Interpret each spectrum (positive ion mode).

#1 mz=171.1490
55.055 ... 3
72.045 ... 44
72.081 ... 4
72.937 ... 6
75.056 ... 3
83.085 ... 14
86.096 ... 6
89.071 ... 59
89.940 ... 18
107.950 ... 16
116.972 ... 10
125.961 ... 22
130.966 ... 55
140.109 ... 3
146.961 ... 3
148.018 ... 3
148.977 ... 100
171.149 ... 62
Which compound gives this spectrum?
Best ion formula, uncertain: C9H19N2O+. Some main peaks are unassigned, so the spectrum may be mixed. tR 1.9 min.

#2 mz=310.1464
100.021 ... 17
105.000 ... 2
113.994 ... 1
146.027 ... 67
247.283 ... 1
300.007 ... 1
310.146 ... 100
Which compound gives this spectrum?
Best ion formula, uncertain: C16H24NO3S+. This scan alone may not settle the call. Confidence 0.80. tR 1.9 min.
Candidates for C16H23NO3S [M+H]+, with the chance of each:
- 24% CCC(C)(C)c1ccc(OCC2NC(C(=O)O)CS2)cc1
- 7% Cc1ccc(C(C)(C)C)c(OCC2NC(C(=O)O)CS2)c1
- 69% something else
Peak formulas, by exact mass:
- 100.021 C4H6NS+
- 146.027 C5H8NO2S+
- 310.146 C16H24NO3S+ precursor

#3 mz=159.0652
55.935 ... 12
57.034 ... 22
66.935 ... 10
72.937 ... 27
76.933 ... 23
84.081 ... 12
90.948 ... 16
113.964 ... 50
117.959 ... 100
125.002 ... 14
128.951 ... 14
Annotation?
Low-mass fragments fit 57.034 C3H5O+. tR 2.2 min.

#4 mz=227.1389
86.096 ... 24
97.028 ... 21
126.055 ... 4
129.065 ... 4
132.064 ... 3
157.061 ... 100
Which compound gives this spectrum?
[M+H]+ of C11H18N2O3; best candidate, uncertain: pentobarbital, CCCC(C)C1(CC)C(=O)NC(=O)NC1=O. Confidence 0.61. tR 2.3 min.
Candidates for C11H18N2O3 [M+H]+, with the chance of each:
- 61% pentobarbital, CCCC(C)C1(CC)C(=O)NC(=O)NC1=O
- 14% Amobarbital, CCC1(CCC(C)C)C(=O)N=C(O)NC1=O
- 8% 5-ethyl-5-pentan-3-yl-1,3-diazinane-2,4,6-trione, CCC(CC)C1(CC)C(=O)NC(=O)NC1=O
- 17% something else
Peak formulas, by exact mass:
- 86.096 C5H12N+
- 97.028 C5H5O2+
- 129.065 C5H9N2O2+ (loss of C6H10O)
- 157.061 C6H9N2O3+ (loss of C5H10)

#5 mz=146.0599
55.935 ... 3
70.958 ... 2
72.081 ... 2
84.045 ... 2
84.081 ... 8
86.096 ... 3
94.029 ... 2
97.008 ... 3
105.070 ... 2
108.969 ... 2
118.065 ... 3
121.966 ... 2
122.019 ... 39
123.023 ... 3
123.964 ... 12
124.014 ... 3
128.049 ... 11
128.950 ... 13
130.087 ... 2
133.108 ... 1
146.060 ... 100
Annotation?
Ion formula C9H8NO+; adduct and structure open. tR 2.3 min.

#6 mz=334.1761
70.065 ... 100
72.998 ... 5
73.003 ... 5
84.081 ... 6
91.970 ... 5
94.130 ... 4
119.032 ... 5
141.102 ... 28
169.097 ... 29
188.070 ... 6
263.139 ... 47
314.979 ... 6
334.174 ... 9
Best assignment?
Likely Ala-Pro-Phe, CC(N)C(=O)N1CCCC1C(=O)NC(Cc1ccccc1)C(=O)O or a close isomer (C17H23N3O4, [M+H]+). Likely class: Polypeptides. Confidence 0.74. tR 2.3 min.
Candidates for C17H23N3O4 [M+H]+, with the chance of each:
- 74% Ala-Pro-Phe, CC(N)C(=O)N1CCCC1C(=O)NC(Cc1ccccc1)C(=O)O
- 26% something else
Peak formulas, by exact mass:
- 70.065 C4H8N+
- 84.081 C5H10N+
- 141.102 C7H13N2O+
- 169.097 C8H13N2O2+
- 188.070 C11H10NO2+
- 263.139 C14H19N2O3+ (loss of C3H5NO)
- 334.174 C17H24N3O4+ precursor

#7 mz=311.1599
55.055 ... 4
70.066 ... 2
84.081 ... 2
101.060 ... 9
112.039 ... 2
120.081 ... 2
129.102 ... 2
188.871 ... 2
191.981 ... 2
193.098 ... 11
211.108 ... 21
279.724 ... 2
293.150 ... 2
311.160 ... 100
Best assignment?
Best ion formula, uncertain: C15H23N2O5+. Confidence 0.68. tR 2.3 min.
Candidates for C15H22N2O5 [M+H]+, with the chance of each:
- 31% 5-[[3-(4-carboxybutoxy)-2-pyridinyl]amino]pentanoic acid, O=C(O)CCCCNc1ncccc1OCCCCC(=O)O
- 3% O=C(O)CCCCN(CCCCC(=O)O)c1ncccc1O (in silico)
- 66% something else
Peak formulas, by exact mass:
- 55.055 C4H7+
- 70.066 C4H8N+
- 84.081 C5H10N+
- 101.060 C5H9O2+
- 112.039 C5H6NO2+
- 120.081 C8H10N+
- 129.102 C6H13N2O+
- 211.108 C10H15N2O3+
- 293.150 C15H21N2O4+ (loss of H2O)
- 311.160 C15H23N2O5+ precursor

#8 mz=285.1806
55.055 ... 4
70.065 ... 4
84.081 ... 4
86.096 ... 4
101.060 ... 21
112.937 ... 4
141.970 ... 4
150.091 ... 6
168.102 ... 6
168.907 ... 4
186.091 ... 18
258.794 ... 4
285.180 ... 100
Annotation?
Likely formula C14H24N2O4 ([M+H]+, ion C14H25N2O4+). This scan alone may not settle the call. Confidence 0.75. tR 2.3 min.
Peak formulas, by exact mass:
- 55.055 C4H7+
- 70.065 C4H8N+
- 84.081 C5H10N+
- 86.096 C5H12N+
- 101.060 C5H9O2+
- 150.091 C9H12NO+
- 168.102 C9H14NO2+
- 186.091 C12H12NO+ (loss of C2H13NO3)
- 285.180 C14H25N2O4+ precursor

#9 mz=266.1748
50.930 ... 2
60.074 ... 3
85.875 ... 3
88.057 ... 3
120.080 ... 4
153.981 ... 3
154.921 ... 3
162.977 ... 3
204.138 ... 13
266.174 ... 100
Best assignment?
Likely formula C15H23NO3 ([M+H]+, ion C15H24NO3+). tR 2.3 min.

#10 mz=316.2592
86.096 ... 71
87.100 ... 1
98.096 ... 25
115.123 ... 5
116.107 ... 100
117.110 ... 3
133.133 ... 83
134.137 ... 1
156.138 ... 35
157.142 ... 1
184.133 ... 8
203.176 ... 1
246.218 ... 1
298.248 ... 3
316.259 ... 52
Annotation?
Candidate ion formulas, none certain: C16H34N3O3+, score 0.89. The first would be C16H33N3O3 as [M+H]+. Under C16H34N3O3+: fragments: 184.133 C10H18NO2+, 156.138 C9H18NO+, 133.133 C6H17N2O+, 116.107 C6H14NO+, 115.123 C6H15N2+, 98.096 C6H12N+, 86.096 C5H12N+. tR 2.3 min.

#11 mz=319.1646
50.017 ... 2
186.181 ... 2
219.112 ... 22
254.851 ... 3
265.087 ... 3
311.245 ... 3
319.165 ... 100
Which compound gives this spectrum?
Best ion formula, uncertain: C17H23N2O4+. Confidence 0.72. tR 2.4 min.
Peak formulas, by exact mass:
- 219.112 C12H15N2O2+
- 319.165 C17H23N2O4+ precursor

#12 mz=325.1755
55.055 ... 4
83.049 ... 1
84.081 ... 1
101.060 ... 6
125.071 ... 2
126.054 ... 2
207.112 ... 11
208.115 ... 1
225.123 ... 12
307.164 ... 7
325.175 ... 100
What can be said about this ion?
Best ion formula, uncertain: C16H25N2O5+. This scan alone may not settle the call. Confidence 0.78. tR 2.4 min.
Peak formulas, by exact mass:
- 55.055 C4H7+
- 83.049 C5H7O+
- 84.081 C5H10N+
- 101.060 C5H9O2+
- 125.071 C6H9N2O+
- 126.054 C6H8NO2+
- 207.112 C11H15N2O2+
- 225.123 C11H17N2O3+
- 307.164 C16H23N2O4+ (loss of H2O)
- 325.175 C16H25N2O5+ precursor

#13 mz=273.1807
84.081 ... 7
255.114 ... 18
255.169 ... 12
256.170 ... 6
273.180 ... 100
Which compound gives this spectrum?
Best ion formula, uncertain: C13H25N2O4+. This scan alone may not settle the call. tR 2.4 min.

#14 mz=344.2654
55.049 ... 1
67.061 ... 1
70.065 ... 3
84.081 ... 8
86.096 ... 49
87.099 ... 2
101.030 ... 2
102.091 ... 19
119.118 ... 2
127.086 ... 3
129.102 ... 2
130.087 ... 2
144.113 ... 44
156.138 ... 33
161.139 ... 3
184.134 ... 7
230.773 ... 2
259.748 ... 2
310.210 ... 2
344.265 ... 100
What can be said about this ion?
Low-mass fragments fit 161.139 C6H17N4O+, 156.138 C9H18NO+, 144.113 C6H14N3O+, 127.086 C6H11N2O+, 102.091 C5H12NO+, 86.096 C5H12N+, 84.081 C5H10N+, 70.065 C4H8N+. Possible markers: 86.096 (leucine or isoleucine immonium), 84.081 (lysine or pipecolate immonium). Candidate ion formulas, none certain: C16H34N5O3+, score 0.35. tR 2.5 min.

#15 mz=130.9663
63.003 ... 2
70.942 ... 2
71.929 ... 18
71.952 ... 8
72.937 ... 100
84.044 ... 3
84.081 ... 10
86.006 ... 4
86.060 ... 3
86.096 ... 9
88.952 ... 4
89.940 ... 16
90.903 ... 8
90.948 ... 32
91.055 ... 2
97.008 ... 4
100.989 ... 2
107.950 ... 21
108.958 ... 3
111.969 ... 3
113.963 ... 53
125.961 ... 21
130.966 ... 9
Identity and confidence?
Likely inorganic or metal-containing ion. Confidence 0.80. tR 2.5 min.

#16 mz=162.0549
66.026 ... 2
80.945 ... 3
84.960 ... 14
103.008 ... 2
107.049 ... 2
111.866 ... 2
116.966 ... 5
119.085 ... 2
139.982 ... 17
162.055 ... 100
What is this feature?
Best ion formula, uncertain: C9H8NO2+. This scan alone may not settle the call. tR 2.5 min.

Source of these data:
Organism: Rattus
Acquired on: Q Exactive
Preparation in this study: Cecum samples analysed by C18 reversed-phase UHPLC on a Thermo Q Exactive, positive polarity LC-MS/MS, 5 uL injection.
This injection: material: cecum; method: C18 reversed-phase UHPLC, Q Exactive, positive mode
Dataset: SEED - Rat Cecum
Keywords: SEED, CMI, rat, cecum
Repository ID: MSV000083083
